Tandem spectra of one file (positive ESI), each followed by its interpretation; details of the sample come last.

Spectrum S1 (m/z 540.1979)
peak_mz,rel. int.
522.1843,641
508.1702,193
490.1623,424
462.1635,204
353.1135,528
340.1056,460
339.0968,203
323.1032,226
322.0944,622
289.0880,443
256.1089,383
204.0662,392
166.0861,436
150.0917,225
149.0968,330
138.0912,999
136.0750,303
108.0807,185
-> Mass differences fit CH4O to 508.1702. By mass alone: 150.0917 C9H12NO+, 149.0968 C10H13O+, 138.0912 C8H12NO+, 108.0807 C7H10N+. No formula scored well. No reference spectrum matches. Retention time: 2.8 min.

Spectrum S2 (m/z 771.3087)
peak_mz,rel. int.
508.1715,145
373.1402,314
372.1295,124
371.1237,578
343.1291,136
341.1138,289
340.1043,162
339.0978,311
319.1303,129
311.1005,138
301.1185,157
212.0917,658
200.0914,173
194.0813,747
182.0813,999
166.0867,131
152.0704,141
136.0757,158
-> By mass alone: 166.0867 C9H12NO2+, 152.0704 C8H10NO2+, 136.0757 C8H10NO+. No formula scored well. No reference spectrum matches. Retention time: 2.8 min.

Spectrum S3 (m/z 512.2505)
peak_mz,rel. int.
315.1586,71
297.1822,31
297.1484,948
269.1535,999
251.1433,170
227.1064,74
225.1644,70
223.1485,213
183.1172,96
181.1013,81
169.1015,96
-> By mass alone: 169.1015 C13H13+. No formula scored well. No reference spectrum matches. Retention time: 2.8 min.

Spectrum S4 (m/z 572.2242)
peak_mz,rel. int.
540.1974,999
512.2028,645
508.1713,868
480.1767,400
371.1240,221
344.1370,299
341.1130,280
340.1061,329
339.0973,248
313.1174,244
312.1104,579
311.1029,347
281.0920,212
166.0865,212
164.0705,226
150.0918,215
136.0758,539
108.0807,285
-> Mass differences fit CH4O to 540.1974, C2H4O2 to 512.2028. By mass alone: 150.0918 C9H12NO+, 136.0758 C8H10NO+, 108.0807 C7H10N+. Tentative formulas, best first: C28H34N3O10+ 0.17. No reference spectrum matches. Retention time: 2.8 min.

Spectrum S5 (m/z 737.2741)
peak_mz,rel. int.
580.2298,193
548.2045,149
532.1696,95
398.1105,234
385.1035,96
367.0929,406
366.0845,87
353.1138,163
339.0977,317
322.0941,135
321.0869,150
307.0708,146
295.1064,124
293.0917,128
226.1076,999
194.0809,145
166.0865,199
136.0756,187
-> By mass alone: 136.0756 C8H10NO+. No formula scored well. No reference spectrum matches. Retention time: 2.8 min.

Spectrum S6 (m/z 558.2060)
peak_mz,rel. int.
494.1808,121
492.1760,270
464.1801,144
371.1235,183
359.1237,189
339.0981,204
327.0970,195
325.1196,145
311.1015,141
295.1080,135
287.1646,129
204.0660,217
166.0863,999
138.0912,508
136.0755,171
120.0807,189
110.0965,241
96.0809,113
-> Ion formula probably C27H32N3O10+. Estimated probability 0.63. Retention time: 2.8 min.
Assigned peaks: 492.1760 C26H26N3O7+ (loss of CH6O3); 464.1801 C25H26N3O6+ (loss of C2H6O4); 371.1235 C19H19N2O6+ (loss of C8H13NO4); 359.1237 C18H19N2O6+ (loss of C9H13NO4); 339.0981 C18H15N2O5+; 327.0970 C17H15N2O5+; 325.1196 C18H17N2O4+; 311.1015 C17H15N2O4+; 295.1080 C17H15N2O3+; 287.1646 C18H23O3+; 204.0660 C11H10NO3+; 166.0863 C9H12NO2+; 138.0912 C8H12NO+; 136.0755 C8H10NO+; 120.0807 C8H10N+; 110.0965 C7H12N+; 96.0809 C6H10N+

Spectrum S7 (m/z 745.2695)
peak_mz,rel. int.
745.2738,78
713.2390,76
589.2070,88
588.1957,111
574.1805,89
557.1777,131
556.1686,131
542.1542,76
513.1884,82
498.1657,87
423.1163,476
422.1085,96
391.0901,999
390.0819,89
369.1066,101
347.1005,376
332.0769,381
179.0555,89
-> Ion formula probably C36H42N4NaO12+. This ion alone may not settle the call. Estimated probability 0.82. Retention time: 2.9 min.
Assigned peaks: 745.2738 C36H42N4NaO12+ precursor; 556.1686 C28H27N3NaO8+ (loss of C8H15NO4); 422.1085 C19H20NO10+; 390.0819 C18H16NO9+; 369.1066 C17H18N2NaO6+; 347.1005 C18H16N2NaO4+; 332.0769 C16H14NO7+

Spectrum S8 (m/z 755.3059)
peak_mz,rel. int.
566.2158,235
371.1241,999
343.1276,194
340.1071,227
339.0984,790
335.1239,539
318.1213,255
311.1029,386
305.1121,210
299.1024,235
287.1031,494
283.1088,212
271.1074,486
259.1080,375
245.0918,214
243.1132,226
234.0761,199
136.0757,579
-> By mass alone: 136.0757 C8H10NO+. No formula scored well. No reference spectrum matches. Retention time: 2.9 min.

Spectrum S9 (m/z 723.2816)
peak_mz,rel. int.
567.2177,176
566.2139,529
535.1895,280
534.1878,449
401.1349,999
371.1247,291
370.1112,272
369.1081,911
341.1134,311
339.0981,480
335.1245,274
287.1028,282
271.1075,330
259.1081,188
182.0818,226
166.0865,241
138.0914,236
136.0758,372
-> By mass alone: 138.0914 C8H12NO+, 136.0758 C8H10NO+. No formula scored well. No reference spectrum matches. Retention time: 2.9 min.

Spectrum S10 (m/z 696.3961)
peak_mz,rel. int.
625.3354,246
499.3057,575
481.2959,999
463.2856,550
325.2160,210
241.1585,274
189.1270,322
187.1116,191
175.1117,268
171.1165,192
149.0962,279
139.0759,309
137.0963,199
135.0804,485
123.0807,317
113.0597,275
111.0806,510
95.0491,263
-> C36H58NO12+; most likely C36H54O12 as [M+NH4]+. No structure assigned. Likely class: Steroids and steroid derivatives. Estimated probability 0.99. Retention time: 2.9 min.
Assigned peaks: 625.3354 C36H49O9+ (loss of H9NO3); 499.3057 C30H43O6+ (loss of C6H15NO6); 325.2160 C22H29O2+; 241.1585 C17H21O+; 189.1270 C13H17O+; 187.1116 C13H15O+; 175.1117 C12H15O+; 171.1165 C13H15+; 149.0962 C10H13O+; 139.0759 C8H11O2+; 137.0963 C9H13O+; 135.0804 C9H11O+; 123.0807 C8H11O+; 113.0597 C6H9O2+; 111.0806 C7H11O+; 95.0491 C6H7O+
Possible structures for C36H54O12 [M+NH4]+ (probability): arvenin III, CC(C)(O)C=CC(=O)C(C)(O)C1C(O)CC2(C)C3CC=C4C(CC(OC5OC(CO)C(O)C(O)C5O)C(=O)C4(C)C)C3(C)C(=O)CC12C: 12%; other: 88%

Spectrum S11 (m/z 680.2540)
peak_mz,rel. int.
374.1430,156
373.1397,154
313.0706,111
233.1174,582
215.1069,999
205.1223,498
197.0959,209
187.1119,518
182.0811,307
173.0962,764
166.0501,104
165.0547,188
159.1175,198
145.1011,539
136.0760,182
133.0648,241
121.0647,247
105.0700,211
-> By mass alone: 159.1175 C12H15+, 145.1011 C11H13+, 136.0760 C8H10NO+, 121.0647 C8H9O+, 105.0700 C8H9+. Tentative formulas, best first: C32H42NO15+ 0.24; C25H47NO18P+ 0.13. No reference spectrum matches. Retention time: 2.9 min.

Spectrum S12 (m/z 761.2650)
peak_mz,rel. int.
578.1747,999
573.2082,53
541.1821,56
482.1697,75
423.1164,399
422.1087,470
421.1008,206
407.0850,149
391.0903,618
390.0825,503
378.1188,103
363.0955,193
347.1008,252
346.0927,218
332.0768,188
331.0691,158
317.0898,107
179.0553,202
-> The ion is C37H45O17+. This scan alone may not settle the call. Retention time: 2.9 min.

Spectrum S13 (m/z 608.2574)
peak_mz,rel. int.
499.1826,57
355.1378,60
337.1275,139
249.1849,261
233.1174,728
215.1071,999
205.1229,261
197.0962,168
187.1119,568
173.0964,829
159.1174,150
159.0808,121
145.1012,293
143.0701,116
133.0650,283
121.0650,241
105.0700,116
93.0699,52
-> Ion formula probably C26H42NO15+. Estimated probability 0.68. Retention time: 3.0 min.
Assigned peaks: 499.1826 C23H31O12+ (loss of C3H11NO3); 355.1378 C17H23O8+; 337.1275 C17H21O7+; 249.1849 C16H25O2+; 233.1174 C14H17O3+; 215.1071 C14H15O2+; 205.1229 C13H17O2+; 197.0962 C14H13O+; 187.1119 C13H15O+; 173.0964 C12H13O+; 159.1174 C12H15+; 159.0808 C11H11O+; 145.1012 C11H13+; 143.0701 C7H11O3+; 133.0650 C9H9O+; 121.0650 C8H9O+; 105.0700 C8H9+; 93.0699 C7H9+

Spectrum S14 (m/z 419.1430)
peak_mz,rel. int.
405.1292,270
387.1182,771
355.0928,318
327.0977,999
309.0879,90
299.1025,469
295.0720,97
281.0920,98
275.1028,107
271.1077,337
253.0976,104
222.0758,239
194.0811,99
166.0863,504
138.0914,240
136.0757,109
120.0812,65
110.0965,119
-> Ion formula probably C20H23N2O8+. Estimated probability 0.63. Retention time: 3.0 min.
Assigned peaks: 405.1292 C19H21N2O8+ (loss of CH2); 387.1182 C19H19N2O7+ (loss of CH4O); 355.0928 C18H15N2O6+ (loss of C2H8O2); 327.0977 C17H15N2O5+ (loss of C3H8O3); 309.0879 C17H13N2O4+ (loss of C3H10O4); 299.1025 C16H15N2O4+ (loss of C4H8O4); 281.0920 C16H13N2O3+ (loss of C4H10O5); 275.1028 C14H15N2O4+ (loss of C6H8O4); 271.1077 C15H15N2O3+ (loss of C5H8O5); 253.0976 C15H13N2O2+ (loss of C5H10O6); 222.0758 C11H12NO4+ (loss of C9H11NO4); 194.0811 C10H12NO3+; 166.0863 C9H12NO2+; 138.0914 C8H12NO+; 136.0757 C8H10NO+; 120.0812 C8H10N+; 110.0965 C7H12N+

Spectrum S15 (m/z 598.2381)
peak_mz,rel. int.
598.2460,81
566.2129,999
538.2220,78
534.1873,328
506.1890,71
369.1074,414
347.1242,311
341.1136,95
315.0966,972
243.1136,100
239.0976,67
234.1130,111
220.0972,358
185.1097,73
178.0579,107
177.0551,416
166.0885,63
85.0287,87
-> Mass differences fit CH4O to 566.2129. By mass alone: 85.0287 C4H5O2+. Tentative formulas, best first: C26H42NNaO11P+ 0.09. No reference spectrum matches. Retention time: 3.0 min.

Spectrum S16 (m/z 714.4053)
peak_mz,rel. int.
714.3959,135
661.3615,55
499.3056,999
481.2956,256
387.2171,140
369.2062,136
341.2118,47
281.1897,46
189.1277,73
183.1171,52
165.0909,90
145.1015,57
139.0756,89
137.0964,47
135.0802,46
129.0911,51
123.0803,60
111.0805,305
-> The ion is C36H60NO13+. Much of the strong signal is not assigned to this ion. Retention time: 3.0 min.

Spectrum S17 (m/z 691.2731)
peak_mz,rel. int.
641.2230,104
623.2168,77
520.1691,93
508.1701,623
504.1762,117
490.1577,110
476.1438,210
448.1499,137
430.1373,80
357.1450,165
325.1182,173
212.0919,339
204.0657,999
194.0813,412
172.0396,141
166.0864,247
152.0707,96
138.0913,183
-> By mass alone: 152.0707 C8H10NO2+, 138.0913 C8H12NO+. No formula scored well. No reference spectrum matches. Retention time: 3.0 min.

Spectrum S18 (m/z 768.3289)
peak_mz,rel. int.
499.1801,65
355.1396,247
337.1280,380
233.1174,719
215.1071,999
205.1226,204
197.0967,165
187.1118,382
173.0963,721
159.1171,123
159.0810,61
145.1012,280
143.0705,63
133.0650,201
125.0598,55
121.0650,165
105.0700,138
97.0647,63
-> By mass alone: 159.1171 C12H15+, 145.1012 C11H13+, 143.0705 C7H11O3+, 125.0598 C7H9O2+, 121.0650 C8H9O+, 105.0700 C8H9+, 97.0647 C6H9O+. No formula scored well. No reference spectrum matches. Retention time: 3.0 min.

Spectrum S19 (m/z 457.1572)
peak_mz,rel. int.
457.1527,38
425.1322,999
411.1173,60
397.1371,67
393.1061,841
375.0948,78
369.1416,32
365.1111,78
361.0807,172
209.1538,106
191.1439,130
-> C21H26N2NaO8+; most likely C21H26N2O8 as [M+Na]+. No structure assigned. This ion alone may not settle the call. Estimated probability 0.72. Retention time: 3.0 min.
Assigned peaks: 425.1322 C20H22N2NaO7+ (loss of CH4O); 411.1173 C19H20N2NaO7+ (loss of C2H6O); 397.1371 C19H22N2NaO6+ (loss of C2H4O2); 365.1111 C18H18N2NaO5+ (loss of C3H8O3); 209.1538 C13H21O2+; 191.1439 C13H19O+

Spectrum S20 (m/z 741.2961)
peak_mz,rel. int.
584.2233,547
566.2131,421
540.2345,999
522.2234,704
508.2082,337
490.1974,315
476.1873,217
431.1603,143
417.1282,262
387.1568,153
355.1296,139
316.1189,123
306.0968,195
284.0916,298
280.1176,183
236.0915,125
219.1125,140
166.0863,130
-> No formula scored well. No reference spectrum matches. Retention time: 3.0 min.

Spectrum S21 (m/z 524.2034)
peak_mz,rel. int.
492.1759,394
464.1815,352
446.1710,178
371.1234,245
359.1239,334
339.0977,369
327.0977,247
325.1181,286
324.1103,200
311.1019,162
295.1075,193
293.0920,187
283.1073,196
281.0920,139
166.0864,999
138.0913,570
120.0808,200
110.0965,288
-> C27H30N3O8+; most likely C27H29N3O8 as [M+H]+. No structure assigned. Estimated probability 0.83. Retention time: 3.1 min.
Assigned peaks: 492.1759 C26H26N3O7+ (loss of CH4O); 464.1815 C25H26N3O6+ (loss of C2H4O2); 446.1710 C25H24N3O5+ (loss of C2H6O3); 371.1234 C19H19N2O6+ (loss of C8H11NO2); 359.1239 C18H19N2O6+ (loss of C9H11NO2); 339.0977 C18H15N2O5+ (loss of C9H15NO3); 327.0977 C17H15N2O5+ (loss of C10H15NO3); 325.1181 C18H17N2O4+ (loss of C9H13NO4); 324.1103 C18H16N2O4+•; 311.1019 C17H15N2O4+; 295.1075 C17H15N2O3+; 293.0920 C17H13N2O3+; 283.1073 C16H15N2O3+; 281.0920 C16H13N2O3+; 166.0864 C9H12NO2+; 138.0913 C8H12NO+; 120.0808 C8H10N+; 110.0965 C7H12N+

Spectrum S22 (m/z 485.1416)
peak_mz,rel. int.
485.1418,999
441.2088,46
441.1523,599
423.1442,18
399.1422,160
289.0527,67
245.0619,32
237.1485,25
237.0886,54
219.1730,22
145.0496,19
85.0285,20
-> C23H26NaO10+; most likely C23H26O10 as [M+Na]+. No structure assigned. Estimated probability 0.83. Retention time: 3.1 min.
Assigned peaks: 485.1418 C23H26NaO10+ precursor; 441.1523 C22H26NaO8+ (loss of CO2); 399.1422 C20H24NaO7+ (loss of C3H2O3); 289.0527 C9H14NaO9+ (loss of C14H12O); 237.1485 C14H21O3+; 237.0886 C14H14NaO2+

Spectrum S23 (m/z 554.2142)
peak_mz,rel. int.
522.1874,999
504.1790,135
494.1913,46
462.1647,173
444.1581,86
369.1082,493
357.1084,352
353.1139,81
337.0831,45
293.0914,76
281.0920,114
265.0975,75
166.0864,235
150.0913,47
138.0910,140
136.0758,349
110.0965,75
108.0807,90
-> C28H32N3O9+; most likely C28H31N3O9 as [M+H]+. No structure assigned. Estimated probability 0.77. Retention time: 3.1 min.
Assigned peaks: 522.1874 C27H28N3O8+ (loss of CH4O); 494.1913 C26H28N3O7+ (loss of C2H4O2); 462.1647 C25H24N3O6+ (loss of C3H8O3); 369.1082 C19H17N2O6+ (loss of C9H15NO3); 357.1084 C18H17N2O6+ (loss of C10H15NO3); 353.1139 C19H17N2O5+; 337.0831 C18H13N2O5+; 293.0914 C17H13N2O3+; 281.0920 C16H13N2O3+; 265.0975 C16H13N2O2+; 166.0864 C9H12NO2+; 150.0913 C9H12NO+; 138.0910 C8H12NO+; 136.0758 C8H10NO+; 110.0965 C7H12N+; 108.0807 C7H10N+

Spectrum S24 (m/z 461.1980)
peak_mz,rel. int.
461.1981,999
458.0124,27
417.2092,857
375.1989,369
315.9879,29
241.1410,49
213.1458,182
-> Ion formula probably C19H34NaO11+. Estimated probability 0.67. Retention time: 3.1 min.
Assigned peaks: 461.1981 C19H34NaO11+ precursor; 417.2092 C18H34NaO9+ (loss of CO2); 375.1989 C16H32NaO8+ (loss of C3H2O3); 241.1410 C11H22NaO4+; 213.1458 C10H22NaO3+

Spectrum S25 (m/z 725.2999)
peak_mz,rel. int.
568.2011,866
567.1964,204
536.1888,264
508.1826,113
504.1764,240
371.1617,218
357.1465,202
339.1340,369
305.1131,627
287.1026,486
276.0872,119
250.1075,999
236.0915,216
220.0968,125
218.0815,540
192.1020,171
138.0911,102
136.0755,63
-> By mass alone: 138.0911 C8H12NO+, 136.0755 C8H10NO+. No formula scored well. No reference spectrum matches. Retention time: 3.1 min.

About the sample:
Sample origin: Cucumis melo
Acquired on: Q Exactive
Treatment: uninoculated control
Material: leaf 5
Project: bacterized plants
Repository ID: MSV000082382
